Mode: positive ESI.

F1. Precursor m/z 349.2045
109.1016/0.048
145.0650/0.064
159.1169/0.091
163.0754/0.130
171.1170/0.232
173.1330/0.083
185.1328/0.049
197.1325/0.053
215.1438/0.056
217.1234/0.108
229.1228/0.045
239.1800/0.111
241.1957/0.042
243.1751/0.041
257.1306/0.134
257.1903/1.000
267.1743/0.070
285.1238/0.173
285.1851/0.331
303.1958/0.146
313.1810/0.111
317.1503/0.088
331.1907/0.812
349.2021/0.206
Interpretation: By mass alone: 173.1330 C13H17+, 171.1170 C13H15+, 159.1169 C12H15+. No formula scored well. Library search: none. Observed at 208 s.

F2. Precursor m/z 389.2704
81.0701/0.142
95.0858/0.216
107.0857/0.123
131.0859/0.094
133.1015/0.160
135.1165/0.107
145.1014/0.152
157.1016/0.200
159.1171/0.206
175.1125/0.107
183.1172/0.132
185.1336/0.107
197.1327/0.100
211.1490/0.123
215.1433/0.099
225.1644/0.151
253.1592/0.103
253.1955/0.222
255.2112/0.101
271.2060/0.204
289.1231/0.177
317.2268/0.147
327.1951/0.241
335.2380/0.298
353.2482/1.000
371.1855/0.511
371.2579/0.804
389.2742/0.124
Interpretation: [M+H-2H2O]+ of C24H40O6; probably CC(CCC(=O)O)C1CCC2C3C(O)C(O)C4CC(O)CCC4(C)C3CC(O)C12C or a near isomer. Likely class: Steroids and steroid derivatives. (p = 0.81). Observed at 187 s.
Annotated peaks: 81.0701 C6H9+ | 95.0858 C7H11+ | 107.0857 C8H11+ | 131.0859 C10H11+ | 133.1015 C10H13+ | 135.1165 C10H15+ | 145.1014 C11H13+ | 157.1016 C12H13+ | 159.1171 C12H15+ | 175.1125 C12H15O+ | 183.1172 C14H15+ | 185.1336 C14H17+ | 197.1327 C15H17+ | 211.1490 C16H19+ | 215.1433 C15H19O+ | 225.1644 C17H21+ | 253.1955 C19H25+ | 255.2112 C19H27+ | 271.2060 C19H27O+ | 317.2268 C24H29+ (loss of H8O4) | 327.1951 C21H27O3+ (loss of C3H10O) | 335.2380 C24H31O+ (loss of 3 H2O) | 353.2482 C24H33O2+ (loss of 2 H2O) | 371.2579 C24H35O3+ (loss of H2O)
Ranked candidates: 0.11 3beta,7alpha,12alpha-Trihydroxychol-5-en-24-oic Acid, CC(CCC(=O)O)C1CCC2C3C(O)C=C4CC(O)CCC4(C)C3CC(O)C12C as [M+H-H2O]+ | 0.05 CC(CCC(=O)O)C1CCC2C3C(O)C(O)C4CC(O)CCC4(C)C3CC(O)C12C as [M+H-2H2O]+ | 0.04 CC(CCC(=O)O)C1CCC2C3C(=O)C(O)C4CC(O)CCC4(C)C3CCC12C as [M+H-H2O]+ | 0.80 not listed

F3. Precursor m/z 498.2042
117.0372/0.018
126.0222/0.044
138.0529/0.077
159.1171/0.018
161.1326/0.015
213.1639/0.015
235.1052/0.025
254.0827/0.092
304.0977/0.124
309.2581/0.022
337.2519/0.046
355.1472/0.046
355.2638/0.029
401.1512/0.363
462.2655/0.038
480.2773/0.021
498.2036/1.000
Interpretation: Best ion formula, uncertain: C24H33N3NaO5S+. (p = 0.60). Observed at 198 s.
Annotated peaks: 117.0372 C5H9OS+ | 126.0222 C2H8NO3S+ | 138.0529 C5H9NNaO2+ | 159.1171 C12H15+ | 161.1326 C12H17+ | 213.1639 C16H21+ | 235.1052 C10H16N2NaO3+ | 254.0827 C10H17NNaO3S+ | 309.2581 C23H33+ | 337.2519 C22H31N3+• | 355.1472 C20H23N2O2S+ | 401.1512 C19H26N2NaO4S+ (loss of C5H7NO) | 498.2036 C24H33N3NaO5S+ precursor

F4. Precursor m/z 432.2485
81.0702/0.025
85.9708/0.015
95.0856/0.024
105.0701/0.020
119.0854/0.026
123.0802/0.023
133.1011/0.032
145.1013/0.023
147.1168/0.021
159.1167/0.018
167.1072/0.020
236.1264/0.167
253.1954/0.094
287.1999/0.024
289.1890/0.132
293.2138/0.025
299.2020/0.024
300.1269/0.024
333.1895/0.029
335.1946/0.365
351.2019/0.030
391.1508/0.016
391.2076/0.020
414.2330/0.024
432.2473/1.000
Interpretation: Likely formula C21H35N3O5 ([M+Na]+, ion C21H35N3NaO5+). Likely class: Carboxylic acids and derivatives. Another ion of the same compound would help confirm this. (p = 0.89). Observed at 198 s.
Annotated peaks: 81.0702 C6H9+ | 95.0856 C7H11+ | 105.0701 C8H9+ | 119.0854 C9H11+ | 123.0802 C8H11O+ | 133.1011 C10H13+ | 145.1013 C11H13+ | 147.1168 C11H15+ | 159.1167 C12H15+ | 167.1072 C10H15O2+ | 236.1264 C11H19NNaO3+ | 253.1954 C19H25+ | 289.1890 C15H26N2NaO2+ | 299.2020 C20H27O2+ | 335.1946 C16H28N2NaO4+ (loss of C5H7NO) | 432.2473 C21H35N3NaO5+ precursor

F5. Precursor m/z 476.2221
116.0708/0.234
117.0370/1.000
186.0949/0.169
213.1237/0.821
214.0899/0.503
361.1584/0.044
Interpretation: Likely formula C24H33N3O5S ([M+H]+, ion C24H34N3O5S+). (p = 0.81). Observed at 199 s.
Annotated peaks: 116.0708 C5H10NO2+ | 117.0370 C5H9OS+ | 186.0949 C9H16NOS+ | 213.1237 C10H17N2O3+ | 214.0899 C10H16NO2S+ | 361.1584 C19H25N2O3S+
Ranked candidates for C24H33N3O5S [M+H]+: 0.12 CSCCCC(=O)NC(Cc1ccccc1)C(=O)N1CCCC1C(=O)N1CCCC1C(=O)O (in silico) | 0.88 not listed

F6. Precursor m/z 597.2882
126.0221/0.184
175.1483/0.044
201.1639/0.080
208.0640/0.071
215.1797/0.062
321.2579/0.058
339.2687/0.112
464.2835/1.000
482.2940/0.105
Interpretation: The ion is C26H49N2O9S2+. Observed at 205 s.

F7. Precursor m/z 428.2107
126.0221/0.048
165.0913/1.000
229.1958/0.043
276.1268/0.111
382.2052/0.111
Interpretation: Likely formula C21H33NO6S ([M+H]+, ion C21H34NO6S+). (p = 0.80). Observed at 208 s.
Annotated peaks: 126.0221 C2H8NO3S+ | 165.0913 C10H13O2+ | 229.1958 C17H25+ | 276.1268 C12H22NO4S+ | 382.2052 C20H32NO4S+ (loss of CH2O2)
Ranked candidates for C21H33NO6S [M+H]+: 0.18 Cc1c(C)c2c(c(C)c1O)CCC(C)(CCCC(C)C(=O)NCCS(=O)(=O)O)O2 (in silico) | 0.82 not listed

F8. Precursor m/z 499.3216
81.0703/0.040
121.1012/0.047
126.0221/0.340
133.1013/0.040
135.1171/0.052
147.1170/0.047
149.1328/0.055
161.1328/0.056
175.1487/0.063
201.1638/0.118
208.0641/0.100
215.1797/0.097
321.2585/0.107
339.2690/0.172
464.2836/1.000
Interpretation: Best ion formula, uncertain: C26H47N2O5S+. (p = 0.65). Observed at 195 s.
Annotated peaks: 81.0703 C6H9+ | 121.1012 C9H13+ | 126.0221 C2H8NO3S+ | 133.1013 C10H13+ | 135.1171 C10H15+ | 147.1170 C11H15+ | 149.1328 C11H17+ | 161.1328 C12H17+ | 175.1487 C13H19+ | 201.1638 C15H21+ | 208.0641 C7H14NO4S+ | 215.1797 C16H23+ | 339.2690 C24H35O+ | 464.2836 C26H42NO4S+ (loss of H2O + NH3)
Ranked candidates: 0.09 CC(CCC(=O)NCCS(=O)(=O)O)C1CCC2C3CC=C4CC(O)CCC4(C)C3CCC12C as [M+NH4]+ | 0.03 CC(CCC(=O)NCCS(=O)(=O)O)C1CCC2C3C(O)CC4CC=CCC4(C)C3CCC12C as [M+NH4]+ (in silico) | 0.03 CC(CCC(=O)NCCS(=O)(=O)O)C1CCC2C3C(O)CC4CC(N)CCC4(C)C3CCC12C as [M+H]+ | 0.85 not listed

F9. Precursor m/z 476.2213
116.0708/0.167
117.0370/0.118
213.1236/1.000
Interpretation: Best ion formula, uncertain: C24H34N3O5S+. Likely class: Polypeptides. (p = 0.84). Observed at 186 s.
Annotated peaks: 116.0708 C5H10NO2+ | 117.0370 C5H9OS+ | 213.1236 C10H17N2O3+

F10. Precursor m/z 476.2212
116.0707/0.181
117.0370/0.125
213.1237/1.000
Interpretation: Best ion formula, uncertain: C24H34N3O5S+. Likely class: Polypeptides. (p = 0.84). Observed at 192 s.
Annotated peaks: 116.0707 C5H10NO2+ | 117.0370 C5H9OS+ | 213.1237 C10H17N2O3+

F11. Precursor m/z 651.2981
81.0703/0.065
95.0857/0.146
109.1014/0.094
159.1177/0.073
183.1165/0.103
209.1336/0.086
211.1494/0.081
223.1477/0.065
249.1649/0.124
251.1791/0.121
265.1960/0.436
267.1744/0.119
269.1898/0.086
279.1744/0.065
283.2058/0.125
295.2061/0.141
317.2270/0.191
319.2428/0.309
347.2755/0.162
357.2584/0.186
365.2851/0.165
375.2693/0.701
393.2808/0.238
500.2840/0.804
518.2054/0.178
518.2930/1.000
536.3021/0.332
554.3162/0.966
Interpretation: By mass alone: 159.1177 C12H15+, 109.1014 C8H13+, 95.0857 C7H11+, 81.0703 C6H9+. No formula scored well. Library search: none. Observed at 197 s.

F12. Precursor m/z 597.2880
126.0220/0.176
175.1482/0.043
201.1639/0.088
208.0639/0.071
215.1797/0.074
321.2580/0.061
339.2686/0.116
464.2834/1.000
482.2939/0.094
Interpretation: The ion is C26H49N2O9S2+. Observed at 194 s.

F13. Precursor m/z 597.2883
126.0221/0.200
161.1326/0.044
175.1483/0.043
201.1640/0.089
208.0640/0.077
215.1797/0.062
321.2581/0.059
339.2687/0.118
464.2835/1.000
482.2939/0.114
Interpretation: The ion is C26H49N2O9S2+. Observed at 200 s.

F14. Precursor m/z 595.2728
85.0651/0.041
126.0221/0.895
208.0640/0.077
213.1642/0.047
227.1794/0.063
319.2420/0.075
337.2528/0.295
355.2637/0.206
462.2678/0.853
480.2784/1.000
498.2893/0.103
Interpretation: Likely formula C26H43NO9S2 ([M+NH4]+, ion C26H47N2O9S2+). Observed at 191 s.

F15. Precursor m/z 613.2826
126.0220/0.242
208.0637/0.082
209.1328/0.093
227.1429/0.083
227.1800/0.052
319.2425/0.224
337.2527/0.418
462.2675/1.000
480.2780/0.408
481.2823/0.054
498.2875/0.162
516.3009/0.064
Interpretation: The ion is C26H49N2O10S2+. Observed at 188 s.

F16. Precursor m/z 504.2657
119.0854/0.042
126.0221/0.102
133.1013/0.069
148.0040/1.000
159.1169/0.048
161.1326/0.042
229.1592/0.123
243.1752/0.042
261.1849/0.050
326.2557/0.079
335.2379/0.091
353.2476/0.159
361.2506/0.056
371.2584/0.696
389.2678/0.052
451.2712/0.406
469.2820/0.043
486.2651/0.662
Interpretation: Best ion formula, uncertain: C24H42NO8S+. A better scan would help confirm this. Observed at 203 s.

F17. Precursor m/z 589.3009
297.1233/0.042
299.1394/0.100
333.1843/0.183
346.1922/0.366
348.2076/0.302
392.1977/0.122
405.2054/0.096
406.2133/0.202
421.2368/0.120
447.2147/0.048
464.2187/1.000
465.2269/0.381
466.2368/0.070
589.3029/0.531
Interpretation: Likely formula C33H40N4O6 ([M+H]+, ion C33H41N4O6+). (p = 0.84). Observed at 206 s.
Annotated peaks: 297.1233 C17H17N2O3+ | 299.1394 C17H19N2O3+ | 333.1843 C23H25O2+ | 346.1922 C22H24N3O+ | 348.2076 C22H26N3O+ | 392.1977 C23H26N3O3+ | 405.2054 C26H29O4+ | 406.2133 C24H28N3O3+ | 421.2368 C27H33O4+ | 464.2187 C26H30N3O5+ | 465.2269 C28H33O6+ | 589.3029 C33H41N4O6+ precursor
Ranked candidates for C33H40N4O6 [M+H]+: 0.10 CC=C1C(=CC2=NC(=Cc3[nH]c(CC4NC(=O)C(CC)=C4C)c(C)c3CCC(=O)O)C(CCC(=O)O)=C2C)NC(=O)C1C (in silico) | 0.90 not listed

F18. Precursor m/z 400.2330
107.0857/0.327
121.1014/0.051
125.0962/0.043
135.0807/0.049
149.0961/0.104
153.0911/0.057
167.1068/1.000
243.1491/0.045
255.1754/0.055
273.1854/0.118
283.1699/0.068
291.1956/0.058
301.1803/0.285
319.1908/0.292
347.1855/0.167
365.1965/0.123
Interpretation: Likely formula C20H30O7 ([M+NH4]+, ion C20H34NO7+). (p = 0.89). Observed at 201 s.
Annotated peaks: 107.0857 C8H11+ | 121.1014 C9H13+ | 125.0962 C8H13O+ | 135.0807 C9H11O+ | 149.0961 C10H13O+ | 153.0911 C9H13O2+ | 167.1068 C10H15O2+ | 255.1754 C18H23O+ | 273.1854 C18H25O2+ | 283.1699 C19H23O2+ | 291.1956 C18H27O3+ | 301.1803 C19H25O3+ (loss of CH9NO4) | 319.1908 C19H27O4+ (loss of CH7NO3) | 347.1855 C20H27O5+ (loss of 2 H2O + NH3) | 365.1965 C20H29O6+ (loss of H2O + NH3)

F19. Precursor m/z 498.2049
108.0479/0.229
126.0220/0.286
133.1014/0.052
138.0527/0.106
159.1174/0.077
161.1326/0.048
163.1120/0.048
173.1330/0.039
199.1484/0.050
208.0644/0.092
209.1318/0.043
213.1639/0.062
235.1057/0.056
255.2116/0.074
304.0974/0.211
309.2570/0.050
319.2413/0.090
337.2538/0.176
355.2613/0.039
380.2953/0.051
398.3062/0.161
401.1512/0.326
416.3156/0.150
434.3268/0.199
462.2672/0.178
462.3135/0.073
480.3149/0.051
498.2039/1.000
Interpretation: Likely formula C24H33N3O5S ([M+Na]+, ion C24H33N3NaO5S+). Another ion of the same compound would help confirm this. (p = 0.78). Observed at 192 s.
Annotated peaks: 108.0479 C3H10NOS+ | 126.0220 C2H8NO3S+ | 133.1014 C10H13+ | 138.0527 C5H9NNaO2+ | 159.1174 C12H15+ | 161.1326 C12H17+ | 163.1120 C11H15O+ | 173.1330 C13H17+ | 199.1484 C15H19+ | 208.0644 C7H14NO4S+ | 213.1639 C16H21+ | 235.1057 C10H16N2NaO3+ | 255.2116 C19H27+ | 309.2570 C23H33+ | 355.2613 C22H33N3O+• | 401.1512 C19H26N2NaO4S+ (loss of C5H7NO) | 498.2039 C24H33N3NaO5S+ precursor

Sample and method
Source: Mus musculus
Mass spectrometer: Q Exactive
Study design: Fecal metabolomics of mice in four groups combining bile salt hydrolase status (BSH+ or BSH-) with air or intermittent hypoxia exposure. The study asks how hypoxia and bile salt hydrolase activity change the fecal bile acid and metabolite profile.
Material: feces
Dataset: IHCair BSH mouse fecal QE
Tags: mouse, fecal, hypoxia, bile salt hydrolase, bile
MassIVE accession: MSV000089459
